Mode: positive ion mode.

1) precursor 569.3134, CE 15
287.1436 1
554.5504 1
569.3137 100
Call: Ion formula C24H50NaO13+; adduct and structure open. Another ion of the same compound would help confirm this. Retention time: 3.9 min.

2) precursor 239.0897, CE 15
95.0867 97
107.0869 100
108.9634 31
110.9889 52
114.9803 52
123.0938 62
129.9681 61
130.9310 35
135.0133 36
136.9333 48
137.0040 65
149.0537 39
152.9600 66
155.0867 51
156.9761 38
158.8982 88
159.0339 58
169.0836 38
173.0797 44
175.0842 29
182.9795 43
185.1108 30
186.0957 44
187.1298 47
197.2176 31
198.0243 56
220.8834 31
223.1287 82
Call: Unassigned. Retention time: 3.9 min.

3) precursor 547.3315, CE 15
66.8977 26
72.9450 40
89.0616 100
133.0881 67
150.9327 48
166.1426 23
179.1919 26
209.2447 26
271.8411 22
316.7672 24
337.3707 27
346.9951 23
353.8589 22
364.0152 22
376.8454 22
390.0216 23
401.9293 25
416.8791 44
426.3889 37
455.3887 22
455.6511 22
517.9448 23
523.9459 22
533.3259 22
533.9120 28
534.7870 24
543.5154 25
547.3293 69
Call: Tentative composition C24H51O13+. Some main peaks are unassigned, so the spectrum may be mixed. Retention time: 4.0 min.

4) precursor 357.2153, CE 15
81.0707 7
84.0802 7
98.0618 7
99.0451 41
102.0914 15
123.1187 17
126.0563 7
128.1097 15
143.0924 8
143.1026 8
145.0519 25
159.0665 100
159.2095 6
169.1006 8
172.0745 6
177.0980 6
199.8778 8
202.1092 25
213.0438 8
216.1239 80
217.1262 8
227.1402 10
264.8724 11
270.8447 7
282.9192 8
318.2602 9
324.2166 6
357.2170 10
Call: Likely multiply charged ion. Another ion of the same compound would help confirm this. Retention time: 4.2 min.

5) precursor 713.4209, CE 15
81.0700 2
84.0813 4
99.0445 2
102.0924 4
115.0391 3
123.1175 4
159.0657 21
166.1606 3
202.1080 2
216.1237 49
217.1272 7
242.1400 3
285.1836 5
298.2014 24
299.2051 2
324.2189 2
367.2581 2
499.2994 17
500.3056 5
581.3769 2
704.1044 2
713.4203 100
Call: Tentative composition C36H61N2O12+. Retention time: 4.2 min.

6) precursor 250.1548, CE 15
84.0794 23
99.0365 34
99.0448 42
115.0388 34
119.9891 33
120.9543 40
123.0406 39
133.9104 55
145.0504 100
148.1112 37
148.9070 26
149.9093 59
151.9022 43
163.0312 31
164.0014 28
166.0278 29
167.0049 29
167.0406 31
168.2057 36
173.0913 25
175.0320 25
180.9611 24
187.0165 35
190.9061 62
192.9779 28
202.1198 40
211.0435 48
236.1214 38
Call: Not annotated. Retention time: 4.3 min.

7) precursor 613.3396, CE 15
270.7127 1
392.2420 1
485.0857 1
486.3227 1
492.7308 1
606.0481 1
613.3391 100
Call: Ion formula C26H54NaO14+; adduct and structure open. Another ion of the same compound would help confirm this. Retention time: 4.3 min.

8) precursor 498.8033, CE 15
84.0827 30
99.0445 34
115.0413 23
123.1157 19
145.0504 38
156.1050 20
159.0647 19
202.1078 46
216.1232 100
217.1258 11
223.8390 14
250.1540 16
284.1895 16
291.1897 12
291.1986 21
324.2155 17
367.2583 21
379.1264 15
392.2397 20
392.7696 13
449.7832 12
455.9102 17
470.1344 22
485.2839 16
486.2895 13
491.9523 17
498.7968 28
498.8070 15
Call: Not annotated. The spectrum may be mixed. Retention time: 4.3 min.

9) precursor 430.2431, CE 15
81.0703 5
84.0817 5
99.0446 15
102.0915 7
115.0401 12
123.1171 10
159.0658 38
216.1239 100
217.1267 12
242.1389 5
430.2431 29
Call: Fragment formulas: 216.1239 C10H18NO4+, 159.0658 C7H11O4+, 115.0401 C5H7O3+, 99.0446 C5H7O2+. [M+H]+ of C21H35NO8, probably COC(=O)CCC(=O)OCCN1C(C)(C)CC(OC(=O)CCC(=O)OC)CC1(C)C. Likely class: Carboxylic acids and derivatives. Retention time: 4.3 min.
Ranked candidates for C21H35NO8 [M+H]+: COC(=O)CCC(=O)OCCN1C(C)(C)CC(OC(=O)CCC(=O)OC)CC1(C)C, p=0.78; something else, p=0.22

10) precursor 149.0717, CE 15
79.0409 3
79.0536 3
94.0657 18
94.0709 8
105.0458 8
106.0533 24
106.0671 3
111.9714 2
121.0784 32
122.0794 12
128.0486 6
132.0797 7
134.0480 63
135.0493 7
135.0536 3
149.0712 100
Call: Tentative composition C8H9N2O+. The call may need more than this one scan. Retention time: 4.3 min.
Ranked candidates for C8H8N2O [M+H]+: 5-methyl-1,3-dihydrobenzimidazol-2-one, Cc1ccc2[nH]c(=O)[nH]c2c1, p=0.31; 4-methyl-1,3-dihydrobenzimidazol-2-one, Cc1cccc2[nH]c(=O)[nH]c12, p=0.06; something else, p=0.63

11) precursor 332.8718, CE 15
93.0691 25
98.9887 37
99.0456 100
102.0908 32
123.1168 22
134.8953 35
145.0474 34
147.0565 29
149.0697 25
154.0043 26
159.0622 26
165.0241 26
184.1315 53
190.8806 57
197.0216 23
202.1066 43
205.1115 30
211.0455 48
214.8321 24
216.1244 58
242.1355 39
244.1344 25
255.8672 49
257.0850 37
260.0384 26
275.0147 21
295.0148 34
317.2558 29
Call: Unassigned. Retention time: 4.3 min.

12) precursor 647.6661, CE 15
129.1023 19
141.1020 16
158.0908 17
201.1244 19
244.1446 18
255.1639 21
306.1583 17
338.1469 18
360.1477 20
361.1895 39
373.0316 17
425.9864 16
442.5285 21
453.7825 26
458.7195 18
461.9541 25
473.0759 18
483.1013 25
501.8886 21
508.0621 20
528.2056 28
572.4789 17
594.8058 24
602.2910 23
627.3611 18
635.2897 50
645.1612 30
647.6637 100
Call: Likely multiply charged ion. Another ion of the same compound would help confirm this. The spectrum may be mixed. Retention time: 4.4 min.

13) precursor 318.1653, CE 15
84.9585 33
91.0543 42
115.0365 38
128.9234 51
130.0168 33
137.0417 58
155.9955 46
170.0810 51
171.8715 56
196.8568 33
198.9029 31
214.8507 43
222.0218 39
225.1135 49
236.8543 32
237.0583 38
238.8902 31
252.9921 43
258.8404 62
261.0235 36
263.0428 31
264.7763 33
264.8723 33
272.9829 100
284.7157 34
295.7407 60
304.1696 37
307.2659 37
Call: Likely multiply charged ion. Another ion of the same compound would help confirm this. Retention time: 4.4 min.

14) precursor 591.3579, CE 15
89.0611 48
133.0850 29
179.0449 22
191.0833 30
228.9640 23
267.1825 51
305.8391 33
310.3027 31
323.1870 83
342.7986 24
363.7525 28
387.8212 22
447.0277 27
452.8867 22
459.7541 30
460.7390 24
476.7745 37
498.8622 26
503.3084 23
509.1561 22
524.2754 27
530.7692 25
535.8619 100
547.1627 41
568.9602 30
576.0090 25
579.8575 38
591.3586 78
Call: Tentative composition C26H55O14+. Some main peaks are unassigned, so the spectrum may be mixed. Retention time: 4.5 min.

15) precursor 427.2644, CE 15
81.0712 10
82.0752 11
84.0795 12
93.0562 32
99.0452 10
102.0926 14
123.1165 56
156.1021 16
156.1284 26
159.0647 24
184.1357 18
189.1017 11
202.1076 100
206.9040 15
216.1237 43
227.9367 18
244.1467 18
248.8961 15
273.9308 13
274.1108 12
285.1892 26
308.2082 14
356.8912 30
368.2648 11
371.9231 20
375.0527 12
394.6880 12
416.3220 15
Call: Not annotated. The spectrum may be mixed. Retention time: 4.6 min.

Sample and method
MS platform: Waters SYNAPT G2-S
